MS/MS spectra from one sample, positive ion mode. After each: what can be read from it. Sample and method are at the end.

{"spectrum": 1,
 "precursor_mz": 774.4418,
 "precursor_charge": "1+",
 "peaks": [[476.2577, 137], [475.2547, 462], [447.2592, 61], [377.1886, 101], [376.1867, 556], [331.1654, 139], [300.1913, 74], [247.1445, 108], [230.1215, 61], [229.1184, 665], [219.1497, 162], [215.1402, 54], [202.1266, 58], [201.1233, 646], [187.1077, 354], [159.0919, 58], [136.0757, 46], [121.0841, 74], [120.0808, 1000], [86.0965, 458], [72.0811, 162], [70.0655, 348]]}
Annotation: Tentative composition C38H60N7O10+. Estimated probability 0.67. It comes off at 3.1 min.
Annotated peaks: 300.1913: C14H26N3O4+; 247.1445: C14H19N2O2+; 229.1184: C10H17N2O4+; 219.1497: C13H19N2O+; 201.1233: C9H17N2O3+; 187.1077: C8H15N2O3+; 159.0919: C10H11N2+; 136.0757: C8H10NO+; 120.0808: C8H10N+; 86.0965: C5H12N+; 72.0811: C4H10N+; 70.0655: C4H8N+

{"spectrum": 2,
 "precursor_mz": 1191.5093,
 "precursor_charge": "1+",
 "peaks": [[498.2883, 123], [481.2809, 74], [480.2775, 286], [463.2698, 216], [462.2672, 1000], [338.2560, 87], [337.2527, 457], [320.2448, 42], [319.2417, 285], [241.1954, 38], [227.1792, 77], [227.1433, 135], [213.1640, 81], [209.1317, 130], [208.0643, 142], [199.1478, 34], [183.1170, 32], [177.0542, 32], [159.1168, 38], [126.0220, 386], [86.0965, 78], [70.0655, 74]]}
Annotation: Low-mass fragments fit 86.0965 C5H12N+, 70.0655 C4H8N+. Formula: undetermined. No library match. It comes off at 3.1 min.

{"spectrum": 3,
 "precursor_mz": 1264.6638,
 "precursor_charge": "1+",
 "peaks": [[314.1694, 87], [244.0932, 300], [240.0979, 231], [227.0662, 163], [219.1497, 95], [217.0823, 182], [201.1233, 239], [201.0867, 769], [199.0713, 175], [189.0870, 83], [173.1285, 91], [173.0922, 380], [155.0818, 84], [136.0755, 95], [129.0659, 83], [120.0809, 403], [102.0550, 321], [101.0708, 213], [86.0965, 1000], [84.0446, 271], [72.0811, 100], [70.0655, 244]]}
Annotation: Low-mass fragments fit 173.1285 C8H17N2O2+, 173.0922 C7H13N2O3+, 155.0818 C7H11N2O2+, 136.0755 C8H10NO+, 129.0659 C5H9N2O2+, 120.0809 C8H10N+, 102.0550 C4H8NO2+, 101.0708 C4H9N2O+, 86.0965 C5H12N+, 84.0446 C4H6NO+, 72.0811 C4H10N+, 70.0655 C4H8N+. Possible markers: 120.0809 (phenylalanine immonium), 86.0965 (leucine or isoleucine immonium), 84.0446 (glutamate or glutamine fragment). Formula: undetermined. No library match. It comes off at 3.3 min.

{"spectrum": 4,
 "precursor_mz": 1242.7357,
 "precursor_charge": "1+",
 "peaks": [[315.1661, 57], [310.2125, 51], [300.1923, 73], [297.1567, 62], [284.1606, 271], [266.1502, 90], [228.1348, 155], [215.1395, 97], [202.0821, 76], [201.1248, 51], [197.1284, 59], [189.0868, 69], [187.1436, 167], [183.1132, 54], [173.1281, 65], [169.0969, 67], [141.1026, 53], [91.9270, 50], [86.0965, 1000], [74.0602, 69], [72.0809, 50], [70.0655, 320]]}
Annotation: Low-mass fragments fit 141.1026 C7H13N2O+, 86.0965 C5H12N+, 74.0602 C3H8NO+, 70.0655 C4H8N+. Possible markers: 70.0655 (proline immonium). Formula: undetermined. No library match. It comes off at 3.3 min.

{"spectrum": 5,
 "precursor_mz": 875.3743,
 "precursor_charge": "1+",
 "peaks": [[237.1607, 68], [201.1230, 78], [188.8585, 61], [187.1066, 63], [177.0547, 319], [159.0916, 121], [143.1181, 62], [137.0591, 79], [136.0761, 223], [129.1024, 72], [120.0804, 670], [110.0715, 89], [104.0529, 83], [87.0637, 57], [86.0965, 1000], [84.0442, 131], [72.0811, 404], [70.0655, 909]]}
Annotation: Low-mass fragments fit 159.0916 C10H11N2+, 143.1181 C7H15N2O+, 136.0761 C8H10NO+, 129.1024 C6H13N2O+, 120.0804 C8H10N+, 86.0965 C5H12N+, 84.0442 C4H6NO+, 72.0811 C4H10N+, 70.0655 C4H8N+. Possible markers: 136.0761 (tyrosine immonium), 120.0804 (phenylalanine immonium), 86.0965 (leucine or isoleucine immonium). Formula: undetermined. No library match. It comes off at 3.3 min.

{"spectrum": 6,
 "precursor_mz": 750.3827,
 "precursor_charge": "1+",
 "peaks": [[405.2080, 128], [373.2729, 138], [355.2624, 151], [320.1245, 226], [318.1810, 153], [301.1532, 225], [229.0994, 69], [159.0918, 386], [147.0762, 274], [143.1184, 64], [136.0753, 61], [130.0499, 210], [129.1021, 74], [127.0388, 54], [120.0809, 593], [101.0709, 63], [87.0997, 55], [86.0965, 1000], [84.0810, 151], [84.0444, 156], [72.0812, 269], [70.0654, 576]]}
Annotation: C38H52N7O9+; most likely C38H51N7O9 as [M+H]+. No structure assigned. This scan alone may not settle the call. Estimated probability 0.89. It comes off at 3.4 min.
Annotated peaks: 373.2729: C24H37O3+; 355.2624: C24H35O2+; 318.1810: C17H24N3O3+; 159.0918: C10H11N2+; 147.0762: C5H11N2O3+; 143.1184: C7H15N2O+; 136.0753: C8H10NO+; 130.0499: C5H8NO3+; 129.1021: C6H13N2O+; 127.0388: C6H7O3+; 120.0809: C8H10N+; 101.0709: C4H9N2O+; 86.0965: C5H12N+; 84.0810: C5H10N+; 84.0444: C4H6NO+; 72.0812: C4H10N+; 70.0654: C4H8N+

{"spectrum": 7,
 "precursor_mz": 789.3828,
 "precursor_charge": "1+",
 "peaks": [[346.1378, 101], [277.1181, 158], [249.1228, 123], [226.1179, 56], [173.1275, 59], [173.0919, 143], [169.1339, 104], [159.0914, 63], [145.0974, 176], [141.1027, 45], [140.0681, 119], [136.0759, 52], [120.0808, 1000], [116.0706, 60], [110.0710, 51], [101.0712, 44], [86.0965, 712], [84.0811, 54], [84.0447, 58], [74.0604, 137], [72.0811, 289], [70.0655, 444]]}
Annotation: C41H53N6O10+; most likely C41H52N6O10 as [M+H]+. No structure assigned. Class: Carboxylic acids and derivatives. This scan alone may not settle the call. Estimated probability 0.89. It comes off at 3.5 min.
Annotated peaks: 277.1181: C14H17N2O4+; 249.1228: C13H17N2O3+; 226.1179: C10H16N3O3+; 173.0919: C7H13N2O3+; 169.1339: C9H17N2O+; 159.0914: C10H11N2+; 145.0974: C6H13N2O2+; 141.1027: C7H13N2O+; 136.0759: C8H10NO+; 120.0808: C8H10N+; 116.0706: C5H10NO2+; 110.0710: C5H8N3+; 101.0712: C4H9N2O+; 86.0965: C5H12N+; 84.0811: C5H10N+; 84.0447: C4H6NO+; 74.0604: C3H8NO+; 72.0811: C4H10N+; 70.0655: C4H8N+

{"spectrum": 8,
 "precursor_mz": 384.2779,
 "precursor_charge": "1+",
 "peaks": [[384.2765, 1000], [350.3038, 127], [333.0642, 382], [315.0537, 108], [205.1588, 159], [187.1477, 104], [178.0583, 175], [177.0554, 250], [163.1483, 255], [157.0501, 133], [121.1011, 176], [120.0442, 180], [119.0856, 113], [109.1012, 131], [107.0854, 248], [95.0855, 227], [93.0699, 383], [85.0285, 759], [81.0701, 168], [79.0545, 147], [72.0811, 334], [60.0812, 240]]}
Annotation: Low-mass fragments fit 163.1483 C12H19+, 121.1011 C9H13+, 119.0856 C9H11+, 109.1012 C8H13+, 107.0854 C8H11+, 95.0855 C7H11+, 93.0699 C7H9+, 85.0285 C4H5O2+, 81.0701 C6H9+, 79.0545 C6H7+, 72.0811 C4H10N+, 60.0812 C3H10N+. Possible markers: 85.0285 (the acylcarnitine marker). Formula: undetermined. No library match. It comes off at 3.8 min.

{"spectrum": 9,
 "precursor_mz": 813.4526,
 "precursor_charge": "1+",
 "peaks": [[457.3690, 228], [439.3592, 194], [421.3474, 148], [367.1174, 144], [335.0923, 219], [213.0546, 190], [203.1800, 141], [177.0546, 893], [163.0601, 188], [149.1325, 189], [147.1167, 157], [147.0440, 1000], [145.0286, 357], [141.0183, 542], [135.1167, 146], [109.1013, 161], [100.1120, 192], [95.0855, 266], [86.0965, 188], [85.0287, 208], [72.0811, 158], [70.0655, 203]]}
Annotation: Low-mass fragments fit 149.1325 C11H17+, 147.1167 C11H15+, 135.1167 C10H15+, 109.1013 C8H13+, 100.1120 C6H14N+, 95.0855 C7H11+, 86.0965 C5H12N+, 85.0287 C4H5O2+, 72.0811 C4H10N+, 70.0655 C4H8N+. Possible markers: 86.0965 (leucine or isoleucine immonium), 70.0655 (proline immonium). Formula: undetermined. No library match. It comes off at 3.9 min.

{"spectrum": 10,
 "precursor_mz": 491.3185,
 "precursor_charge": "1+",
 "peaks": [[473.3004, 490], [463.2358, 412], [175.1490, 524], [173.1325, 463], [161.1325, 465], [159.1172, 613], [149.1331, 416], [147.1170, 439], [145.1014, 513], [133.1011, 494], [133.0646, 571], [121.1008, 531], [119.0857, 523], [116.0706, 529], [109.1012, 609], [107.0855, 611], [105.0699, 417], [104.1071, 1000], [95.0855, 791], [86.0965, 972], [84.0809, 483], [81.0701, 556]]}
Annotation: Low-mass fragments fit 173.1325 C13H17+, 161.1325 C12H17+, 159.1172 C12H15+, 149.1331 C11H17+, 147.1170 C11H15+, 145.1014 C11H13+, 133.1011 C10H13+, 121.1008 C9H13+, 119.0857 C9H11+, 116.0706 C5H10NO2+, 109.1012 C8H13+, 107.0855 C8H11+, 105.0699 C8H9+, 104.1071 C5H14NO+, 95.0855 C7H11+, 86.0965 C5H12N+, 84.0809 C5H10N+, 81.0701 C6H9+. Possible markers: 104.1071 (choline), 84.0809 (lysine or pipecolate immonium). Formula: undetermined. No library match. It comes off at 4.0 min.

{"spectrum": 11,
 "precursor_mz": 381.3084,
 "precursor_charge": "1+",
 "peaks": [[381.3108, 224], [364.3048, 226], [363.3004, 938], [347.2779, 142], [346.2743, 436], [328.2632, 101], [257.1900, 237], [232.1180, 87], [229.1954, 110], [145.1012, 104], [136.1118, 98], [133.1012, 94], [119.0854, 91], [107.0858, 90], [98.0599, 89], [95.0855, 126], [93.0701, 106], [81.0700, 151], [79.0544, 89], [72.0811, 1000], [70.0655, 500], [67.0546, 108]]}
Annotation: C22H41N2O3+; most likely C22H40N2O3 as [M+H]+. No structure assigned. Estimated probability 0.88. It comes off at 4.1 min.
Annotated peaks: 381.3108: C22H41N2O3+ (precursor); 363.3004: C22H39N2O2+; 346.2743: C22H36NO2+; 328.2632: C22H34NO+; 145.1012: C11H13+; 136.1118: C9H14N+; 133.1012: C10H13+; 119.0854: C9H11+; 107.0858: C8H11+; 98.0599: C5H8NO+; 95.0855: C7H11+; 93.0701: C7H9+; 81.0700: C6H9+; 79.0544: C6H7+; 72.0811: C4H10N+; 70.0655: C4H8N+; 67.0546: C5H7+
Possible structures for C22H40N2O3 [M+H]+ (probability): CCCCCC(O)C=CC1CCC(=O)C1CCCCC(=O)NCCCCN (in silico) (0.10); none of these (0.90)

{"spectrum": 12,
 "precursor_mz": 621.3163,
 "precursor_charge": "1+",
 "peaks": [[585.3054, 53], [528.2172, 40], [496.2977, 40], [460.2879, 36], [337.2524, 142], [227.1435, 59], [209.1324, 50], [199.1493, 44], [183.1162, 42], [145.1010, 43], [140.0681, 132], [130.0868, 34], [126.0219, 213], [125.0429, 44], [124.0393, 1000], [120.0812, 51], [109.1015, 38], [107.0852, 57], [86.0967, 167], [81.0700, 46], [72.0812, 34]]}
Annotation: Low-mass fragments fit 124.0393 C6H6NO2+, 120.0812 C8H10N+, 107.0852 C8H11+, 86.0967 C5H12N+. Possible markers: 86.0967 (leucine or isoleucine immonium). Formula: undetermined. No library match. It comes off at 4.1 min.

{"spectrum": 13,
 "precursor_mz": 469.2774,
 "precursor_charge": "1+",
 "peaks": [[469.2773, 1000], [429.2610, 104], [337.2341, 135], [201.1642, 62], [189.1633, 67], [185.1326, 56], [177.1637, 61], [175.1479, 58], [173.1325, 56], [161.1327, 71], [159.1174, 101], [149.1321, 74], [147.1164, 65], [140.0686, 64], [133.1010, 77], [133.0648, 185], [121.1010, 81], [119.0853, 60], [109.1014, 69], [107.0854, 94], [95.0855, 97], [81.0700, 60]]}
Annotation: Precursor loses C5H8O4 to 337.2341. Low-mass fragments fit 173.1325 C13H17+, 161.1327 C12H17+, 159.1174 C12H15+, 149.1321 C11H17+, 147.1164 C11H15+, 133.1010 C10H13+, 121.1010 C9H13+, 119.0853 C9H11+, 109.1014 C8H13+, 107.0854 C8H11+, 95.0855 C7H11+, 81.0700 C6H9+. Formula: undetermined. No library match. It comes off at 4.2 min.

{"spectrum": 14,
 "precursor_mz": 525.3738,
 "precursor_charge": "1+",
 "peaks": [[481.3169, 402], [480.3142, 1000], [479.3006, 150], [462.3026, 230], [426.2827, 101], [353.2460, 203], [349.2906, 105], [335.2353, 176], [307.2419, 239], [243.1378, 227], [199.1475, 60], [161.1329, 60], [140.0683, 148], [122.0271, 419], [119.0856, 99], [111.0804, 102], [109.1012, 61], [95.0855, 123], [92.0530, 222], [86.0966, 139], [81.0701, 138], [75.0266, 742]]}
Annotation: Low-mass fragments fit 161.1329 C12H17+, 119.0856 C9H11+, 111.0804 C7H11O+, 109.1012 C8H13+, 95.0855 C7H11+, 86.0966 C5H12N+, 81.0701 C6H9+. Formula: undetermined. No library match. It comes off at 4.2 min.

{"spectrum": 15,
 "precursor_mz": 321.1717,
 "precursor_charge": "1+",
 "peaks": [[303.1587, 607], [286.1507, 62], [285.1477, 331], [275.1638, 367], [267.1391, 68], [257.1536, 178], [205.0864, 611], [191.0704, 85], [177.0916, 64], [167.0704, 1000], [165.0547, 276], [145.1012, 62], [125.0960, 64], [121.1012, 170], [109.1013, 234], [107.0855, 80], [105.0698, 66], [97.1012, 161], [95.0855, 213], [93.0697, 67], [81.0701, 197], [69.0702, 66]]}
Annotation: Low-mass fragments fit 145.1012 C11H13+, 125.0960 C8H13O+, 121.1012 C9H13+, 109.1013 C8H13+, 107.0855 C8H11+, 105.0698 C8H9+, 97.1012 C7H13+, 95.0855 C7H11+, 93.0697 C7H9+, 81.0701 C6H9+, 69.0702 C5H9+. Formula: undetermined. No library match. It comes off at 4.2 min.

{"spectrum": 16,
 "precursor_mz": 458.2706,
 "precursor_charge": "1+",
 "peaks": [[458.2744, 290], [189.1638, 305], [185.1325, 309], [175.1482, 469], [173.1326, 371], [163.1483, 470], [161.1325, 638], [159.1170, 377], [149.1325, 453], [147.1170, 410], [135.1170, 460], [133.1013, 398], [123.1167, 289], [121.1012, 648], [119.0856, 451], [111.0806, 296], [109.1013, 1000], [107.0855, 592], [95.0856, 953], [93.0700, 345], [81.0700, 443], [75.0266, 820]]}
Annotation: Low-mass fragments fit 173.1326 C13H17+, 163.1483 C12H19+, 161.1325 C12H17+, 159.1170 C12H15+, 149.1325 C11H17+, 147.1170 C11H15+, 135.1170 C10H15+, 133.1013 C10H13+, 123.1167 C9H15+, 121.1012 C9H13+, 119.0856 C9H11+, 111.0806 C7H11O+, 109.1013 C8H13+, 107.0855 C8H11+, 95.0856 C7H11+, 93.0700 C7H9+, 81.0700 C6H9+. Ranked ion formulas (unconfirmed): C27H40NO3S+ 0.12. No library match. It comes off at 4.6 min.

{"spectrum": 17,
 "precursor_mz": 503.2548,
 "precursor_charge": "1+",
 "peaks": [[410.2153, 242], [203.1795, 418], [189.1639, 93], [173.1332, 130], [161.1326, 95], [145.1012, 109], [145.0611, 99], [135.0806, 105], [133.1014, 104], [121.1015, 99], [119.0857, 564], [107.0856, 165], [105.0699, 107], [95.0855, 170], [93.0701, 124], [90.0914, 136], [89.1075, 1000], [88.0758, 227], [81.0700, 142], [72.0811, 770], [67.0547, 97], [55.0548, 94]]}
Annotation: Low-mass fragments fit 173.1332 C13H17+, 161.1326 C12H17+, 145.1012 C11H13+, 145.0611 C5H9N2O3+, 135.0806 C9H11O+, 133.1014 C10H13+, 121.1015 C9H13+, 119.0857 C9H11+, 107.0856 C8H11+, 105.0699 C8H9+, 95.0855 C7H11+, 93.0701 C7H9+, 90.0914 C4H12NO+, 89.1075 C4H13N2+, 88.0758 C4H10NO+, 81.0700 C6H9+, 72.0811 C4H10N+, 67.0547 C5H7+, 55.0548 C4H7+. Ranked ion formulas (unconfirmed): C30H35N2O5+ 0.11. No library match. It comes off at 4.8 min.

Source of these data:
Organism or sample type: Mus musculus
MS platform: Q Exactive
Preparation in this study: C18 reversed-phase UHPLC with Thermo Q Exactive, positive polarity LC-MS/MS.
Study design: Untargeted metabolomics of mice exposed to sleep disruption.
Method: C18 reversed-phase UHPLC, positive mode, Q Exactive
Treatment: sleep disruption (group not specified)
Strain: C57BL/6N
Study: ONR MouseStudy
